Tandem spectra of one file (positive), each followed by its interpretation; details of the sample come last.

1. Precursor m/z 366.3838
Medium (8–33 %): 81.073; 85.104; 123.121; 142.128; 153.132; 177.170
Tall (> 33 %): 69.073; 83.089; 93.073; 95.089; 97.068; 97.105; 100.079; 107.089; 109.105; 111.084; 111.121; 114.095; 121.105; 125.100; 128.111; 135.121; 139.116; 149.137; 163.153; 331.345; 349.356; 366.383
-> Mass differences fit NH3 to 349.356, H2O + NH3 to 331.345. No formula scored well. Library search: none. RT 587 s.

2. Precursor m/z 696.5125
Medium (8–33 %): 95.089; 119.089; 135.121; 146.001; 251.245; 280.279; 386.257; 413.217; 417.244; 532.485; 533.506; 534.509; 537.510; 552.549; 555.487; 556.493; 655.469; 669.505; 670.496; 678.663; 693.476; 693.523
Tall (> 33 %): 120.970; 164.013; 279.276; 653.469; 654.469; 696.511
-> Mass differences fit HCN to 669.505, C3H6 to 654.469. No formula scored well. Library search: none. RT 610 s.

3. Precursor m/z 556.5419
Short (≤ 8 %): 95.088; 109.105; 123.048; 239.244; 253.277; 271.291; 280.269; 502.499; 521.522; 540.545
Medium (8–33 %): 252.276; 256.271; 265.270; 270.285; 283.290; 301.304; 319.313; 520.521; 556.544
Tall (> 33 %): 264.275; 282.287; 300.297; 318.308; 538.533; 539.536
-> Mass differences fit H2O to 538.533, 2 H2O to 520.521. No formula scored well. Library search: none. RT 618 s.

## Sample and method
Species: Homo sapiens
Acquired on: maXis
Material: saliva
Time: time point 4
Extract: methanol
Title: SEED - Saliva Metabolomics
